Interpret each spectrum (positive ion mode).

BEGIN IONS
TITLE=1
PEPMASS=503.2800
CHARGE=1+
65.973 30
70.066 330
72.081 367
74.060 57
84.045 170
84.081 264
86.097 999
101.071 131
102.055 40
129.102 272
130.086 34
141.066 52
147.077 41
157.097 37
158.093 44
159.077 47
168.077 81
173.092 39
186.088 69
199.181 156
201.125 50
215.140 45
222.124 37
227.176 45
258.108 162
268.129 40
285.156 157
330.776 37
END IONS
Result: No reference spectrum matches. No confident formula. Low-mass fragments fit 168.077 C7H10N3O2+, 101.071 C4H9N2O+, 86.097 C5H12N+, 84.081 C5H10N+, 84.045 C4H6NO+, 74.060 C3H8NO+, 72.081 C4H10N+, 70.066 C4H8N+. Possible markers: 86.097 (leucine or isoleucine immonium), 84.081 (lysine or pipecolate immonium), 84.045 (glutamate or glutamine fragment). Retention time: 1.6 min.

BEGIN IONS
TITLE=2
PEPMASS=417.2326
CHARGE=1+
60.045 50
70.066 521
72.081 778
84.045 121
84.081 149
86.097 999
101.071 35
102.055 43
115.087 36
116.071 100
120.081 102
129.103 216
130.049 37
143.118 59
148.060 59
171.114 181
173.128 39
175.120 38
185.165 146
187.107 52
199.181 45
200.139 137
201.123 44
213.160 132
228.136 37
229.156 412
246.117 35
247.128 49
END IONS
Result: Likely formula C18H32N4O7 ([M+H]+, ion C18H33N4O7+). This scan alone may not settle the call. Retention time: 1.6 min.

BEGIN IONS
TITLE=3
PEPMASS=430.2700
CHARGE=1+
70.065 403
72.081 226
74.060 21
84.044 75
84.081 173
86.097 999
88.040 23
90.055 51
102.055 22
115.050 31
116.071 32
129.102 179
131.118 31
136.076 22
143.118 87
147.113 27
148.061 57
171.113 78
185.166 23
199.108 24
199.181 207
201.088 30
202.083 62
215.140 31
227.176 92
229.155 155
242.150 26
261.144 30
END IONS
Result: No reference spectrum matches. Formula candidates: C24H36N3O4+ (score 0.62, explains 97%). Top candidate: [M+H]+ of C24H35N3O4. Low-mass fragments fit 171.113 C8H15N2O2+, 143.118 C7H15N2O+, 90.055 C3H8NO2+, 86.097 C5H12N+, 84.081 C5H10N+, 84.044 C4H6NO+, 72.081 C4H10N+, 70.065 C4H8N+. Possible markers: 86.097 (leucine or isoleucine immonium), 84.081 (lysine or pipecolate immonium), 70.065 (proline immonium). Retention time: 1.6 min.

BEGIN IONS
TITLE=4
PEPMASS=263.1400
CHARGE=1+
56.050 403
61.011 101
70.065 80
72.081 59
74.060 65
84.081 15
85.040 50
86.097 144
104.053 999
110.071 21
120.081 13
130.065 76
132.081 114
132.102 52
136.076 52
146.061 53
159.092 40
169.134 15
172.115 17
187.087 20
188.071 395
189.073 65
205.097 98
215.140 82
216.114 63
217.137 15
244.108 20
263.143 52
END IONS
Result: Ion formula probably C14H19N2O3+. This scan alone may not settle the call. Some main peaks are unassigned, so the spectrum may be mixed. Retention time: 1.6 min.

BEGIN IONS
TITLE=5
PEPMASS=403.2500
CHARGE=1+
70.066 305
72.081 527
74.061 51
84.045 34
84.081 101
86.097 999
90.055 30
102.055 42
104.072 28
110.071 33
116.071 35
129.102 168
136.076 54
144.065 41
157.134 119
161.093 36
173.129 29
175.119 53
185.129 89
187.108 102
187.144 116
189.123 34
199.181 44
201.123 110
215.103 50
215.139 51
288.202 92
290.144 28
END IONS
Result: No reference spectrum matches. No confident formula. Low-mass fragments fit 157.134 C8H17N2O+, 136.076 C8H10NO+, 86.097 C5H12N+, 84.081 C5H10N+, 74.061 C3H8NO+, 72.081 C4H10N+, 70.066 C4H8N+. Possible markers: 86.097 (leucine or isoleucine immonium), 70.066 (proline immonium). Retention time: 1.6 min.

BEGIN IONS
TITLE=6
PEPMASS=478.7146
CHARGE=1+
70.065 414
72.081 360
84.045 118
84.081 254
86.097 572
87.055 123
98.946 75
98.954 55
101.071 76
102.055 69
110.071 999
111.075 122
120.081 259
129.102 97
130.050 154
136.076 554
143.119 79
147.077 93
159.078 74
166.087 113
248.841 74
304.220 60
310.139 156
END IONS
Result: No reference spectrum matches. No confident formula. Low-mass fragments fit 136.076 C8H10NO+, 130.050 C5H8NO3+, 120.081 C8H10N+, 110.071 C5H8N3+, 86.097 C5H12N+, 84.081 C5H10N+, 72.081 C4H10N+, 70.065 C4H8N+. Possible markers: 136.076 (tyrosine immonium), 120.081 (phenylalanine immonium), 110.071 (histidine immonium). Retention time: 1.6 min.

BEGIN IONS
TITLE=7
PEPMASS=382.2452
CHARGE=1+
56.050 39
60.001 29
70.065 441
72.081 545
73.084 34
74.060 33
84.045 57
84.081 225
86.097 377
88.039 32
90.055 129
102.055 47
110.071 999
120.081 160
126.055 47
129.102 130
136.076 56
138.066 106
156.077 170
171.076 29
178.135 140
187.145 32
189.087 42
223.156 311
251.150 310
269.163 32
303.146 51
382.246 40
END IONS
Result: Tentatively CCC(C)C(NC(=O)C(Cc1cnc[nH]1)NC(=O)C(N)CC(C)C)C(=O)O or a related isomer (C18H31N5O4, [M+H]+). Class: Polypeptides. Retention time: 1.6 min.

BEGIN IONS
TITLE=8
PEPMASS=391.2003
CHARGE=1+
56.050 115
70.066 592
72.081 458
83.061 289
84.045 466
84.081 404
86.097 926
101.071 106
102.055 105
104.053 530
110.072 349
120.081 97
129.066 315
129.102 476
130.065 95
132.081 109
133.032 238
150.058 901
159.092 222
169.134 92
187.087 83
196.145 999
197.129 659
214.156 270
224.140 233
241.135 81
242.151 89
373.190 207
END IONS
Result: Tentatively Gln-Leu-Met, CSCCC(NC(=O)C(CC(C)C)NC(=O)C(N)CCC(N)=O)C(=O)O or a related isomer (C16H30N4O5S, [M+H]+). Class: Polypeptides. Retention time: 1.7 min.
Ranked candidates for C16H30N4O5S [M+H]+: Gln-Leu-Met, CSCCC(NC(=O)C(CC(C)C)NC(=O)C(N)CCC(N)=O)C(=O)O 0.18; Gln-Ile-Met, CCC(C)C(NC(=O)C(N)CCC(N)=O)C(=O)NC(CCSC)C(=O)O 0.14; not listed 0.68

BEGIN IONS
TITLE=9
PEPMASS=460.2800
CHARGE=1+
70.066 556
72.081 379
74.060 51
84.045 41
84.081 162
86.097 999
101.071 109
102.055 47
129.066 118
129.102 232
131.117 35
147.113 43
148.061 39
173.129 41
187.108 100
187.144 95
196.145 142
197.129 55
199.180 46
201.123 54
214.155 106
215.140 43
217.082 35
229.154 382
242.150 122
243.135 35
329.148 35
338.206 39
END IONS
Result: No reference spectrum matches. Formula candidates: C25H38N3O5+ (score 0.54, explains 97%). Top candidate: [M+H]+ of C25H37N3O5. Low-mass fragments fit 129.066 C5H9N2O2+, 101.071 C4H9N2O+, 86.097 C5H12N+, 84.081 C5H10N+, 74.060 C3H8NO+, 72.081 C4H10N+, 70.066 C4H8N+. Possible markers: 86.097 (leucine or isoleucine immonium), 84.081 (lysine or pipecolate immonium), 70.066 (proline immonium). Retention time: 1.7 min.

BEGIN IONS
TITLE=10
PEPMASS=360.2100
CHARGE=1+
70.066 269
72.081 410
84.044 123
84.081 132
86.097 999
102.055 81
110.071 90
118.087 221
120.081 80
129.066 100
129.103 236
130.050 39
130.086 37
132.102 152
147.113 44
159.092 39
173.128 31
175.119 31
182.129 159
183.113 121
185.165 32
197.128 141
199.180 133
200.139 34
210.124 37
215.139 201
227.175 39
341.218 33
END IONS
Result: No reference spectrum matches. Formula candidates: C20H30N3OS+ (score 0.09, explains 59%). Low-mass fragments fit 132.102 C6H14NO2+, 129.066 C5H9N2O2+, 118.087 C5H12NO2+, 86.097 C5H12N+, 84.081 C5H10N+, 84.044 C4H6NO+, 72.081 C4H10N+, 70.066 C4H8N+. Possible markers: 86.097 (leucine or isoleucine immonium), 70.066 (proline immonium). Retention time: 1.7 min.

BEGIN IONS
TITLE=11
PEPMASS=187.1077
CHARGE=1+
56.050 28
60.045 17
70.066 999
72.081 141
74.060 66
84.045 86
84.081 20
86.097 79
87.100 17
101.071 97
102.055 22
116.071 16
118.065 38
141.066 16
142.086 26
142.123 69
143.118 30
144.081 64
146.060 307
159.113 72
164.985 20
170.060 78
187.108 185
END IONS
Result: Tentatively H-pro-ala-oh, CC(NC(=O)C1CCCN1)C(=O)O or a related isomer (C8H14N2O3, [M+H]+). Class: Carboxylic acids and derivatives. Retention time: 1.7 min.
Ranked candidates for C8H14N2O3 [M+H]+: H-pro-ala-oh, CC(NC(=O)C1CCCN1)C(=O)O 0.62; not listed 0.38

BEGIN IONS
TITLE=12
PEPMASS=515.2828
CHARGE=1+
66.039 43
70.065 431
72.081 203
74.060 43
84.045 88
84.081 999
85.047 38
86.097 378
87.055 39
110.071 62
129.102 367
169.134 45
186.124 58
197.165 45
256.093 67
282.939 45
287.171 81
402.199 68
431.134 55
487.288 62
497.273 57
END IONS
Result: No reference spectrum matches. Formula candidates: C22H39N6O8+ (score 0.24, explains 91%). Low-mass fragments fit 110.071 C5H8N3+, 86.097 C5H12N+, 84.081 C5H10N+, 84.045 C4H6NO+, 72.081 C4H10N+, 70.065 C4H8N+. Possible markers: 86.097 (leucine or isoleucine immonium), 84.081 (lysine or pipecolate immonium), 70.065 (proline immonium). Retention time: 1.8 min.

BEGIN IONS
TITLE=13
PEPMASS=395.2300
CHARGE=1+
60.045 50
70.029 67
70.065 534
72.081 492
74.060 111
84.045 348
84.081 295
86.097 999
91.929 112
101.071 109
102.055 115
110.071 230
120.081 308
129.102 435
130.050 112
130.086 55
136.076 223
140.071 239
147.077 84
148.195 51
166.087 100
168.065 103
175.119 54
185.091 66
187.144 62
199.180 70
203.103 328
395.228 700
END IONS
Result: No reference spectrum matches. No confident formula. Low-mass fragments fit 140.071 C7H10NO2+, 120.081 C8H10N+, 110.071 C5H8N3+, 86.097 C5H12N+, 84.081 C5H10N+, 84.045 C4H6NO+, 72.081 C4H10N+, 70.065 C4H8N+. Possible markers: 120.081 (phenylalanine immonium), 110.071 (histidine immonium), 86.097 (leucine or isoleucine immonium). Retention time: 1.8 min.

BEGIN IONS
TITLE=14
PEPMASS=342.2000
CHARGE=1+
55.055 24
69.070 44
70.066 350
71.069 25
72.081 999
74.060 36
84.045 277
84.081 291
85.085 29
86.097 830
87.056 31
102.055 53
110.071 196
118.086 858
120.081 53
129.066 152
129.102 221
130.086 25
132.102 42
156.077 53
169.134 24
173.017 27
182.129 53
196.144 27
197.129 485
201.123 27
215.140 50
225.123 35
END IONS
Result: Ion formula probably C14H29N3NaO5+. This ion alone may not settle the call. Retention time: 1.8 min.

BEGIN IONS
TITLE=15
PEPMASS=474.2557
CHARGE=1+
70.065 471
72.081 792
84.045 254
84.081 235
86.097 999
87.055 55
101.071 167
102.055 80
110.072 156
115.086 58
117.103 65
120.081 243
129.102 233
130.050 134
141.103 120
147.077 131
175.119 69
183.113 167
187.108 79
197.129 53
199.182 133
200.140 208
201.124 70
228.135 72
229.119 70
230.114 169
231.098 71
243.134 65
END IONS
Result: Likely formula C20H35N5O8 ([M+H]+, ion C20H36N5O8+). Retention time: 1.8 min.

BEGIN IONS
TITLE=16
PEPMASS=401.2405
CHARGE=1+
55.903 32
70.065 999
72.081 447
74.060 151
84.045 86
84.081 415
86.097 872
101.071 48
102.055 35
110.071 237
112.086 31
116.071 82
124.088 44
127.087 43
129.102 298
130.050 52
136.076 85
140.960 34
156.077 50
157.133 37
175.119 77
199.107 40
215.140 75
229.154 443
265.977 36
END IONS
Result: Likely formula C18H32N4O6 ([M+H]+, ion C18H33N4O6+). Retention time: 1.8 min.

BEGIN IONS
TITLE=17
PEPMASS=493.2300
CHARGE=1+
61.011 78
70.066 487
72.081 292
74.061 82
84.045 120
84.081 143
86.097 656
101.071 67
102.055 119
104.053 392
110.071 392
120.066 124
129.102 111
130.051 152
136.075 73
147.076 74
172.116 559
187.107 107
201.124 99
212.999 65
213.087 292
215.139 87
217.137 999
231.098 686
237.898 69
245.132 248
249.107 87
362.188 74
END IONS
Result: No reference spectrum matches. Formula candidates: C24H37N4O3S2+ (score 0.08, explains 92%). Low-mass fragments fit 130.051 C5H8NO3+, 120.066 C4H10NO3+, 110.071 C5H8N3+, 86.097 C5H12N+, 84.081 C5H10N+, 84.045 C4H6NO+, 72.081 C4H10N+, 70.066 C4H8N+. Possible markers: 110.071 (histidine immonium), 86.097 (leucine or isoleucine immonium), 70.066 (proline immonium). Retention time: 1.8 min.

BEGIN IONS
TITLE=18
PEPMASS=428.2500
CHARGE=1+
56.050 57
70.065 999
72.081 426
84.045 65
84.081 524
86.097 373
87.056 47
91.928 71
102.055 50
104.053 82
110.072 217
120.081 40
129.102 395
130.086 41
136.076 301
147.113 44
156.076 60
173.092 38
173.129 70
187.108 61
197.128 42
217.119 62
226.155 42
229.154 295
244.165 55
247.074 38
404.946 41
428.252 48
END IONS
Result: Ion formula probably C19H34N5O6+. This ion alone may not settle the call. Retention time: 1.8 min.

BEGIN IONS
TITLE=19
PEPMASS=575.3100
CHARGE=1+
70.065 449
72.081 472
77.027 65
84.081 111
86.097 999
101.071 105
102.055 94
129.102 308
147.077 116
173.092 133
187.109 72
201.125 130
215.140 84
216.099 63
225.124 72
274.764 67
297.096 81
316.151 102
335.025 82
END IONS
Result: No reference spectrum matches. No confident formula. Low-mass fragments fit 173.092 C7H13N2O3+, 147.077 C5H11N2O3+, 102.055 C4H8NO2+, 101.071 C4H9N2O+, 86.097 C5H12N+, 84.081 C5H10N+, 72.081 C4H10N+, 70.065 C4H8N+. Possible markers: 86.097 (leucine or isoleucine immonium), 70.065 (proline immonium). Retention time: 1.8 min.

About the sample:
Organism: Mus musculus
Instrument: Q Exactive
Sample: method: reverse phase C18, positive ESI, Q Exactive; extract: methanol-water (1:1)
Title: ABX 3D Mouse Plates 1-16
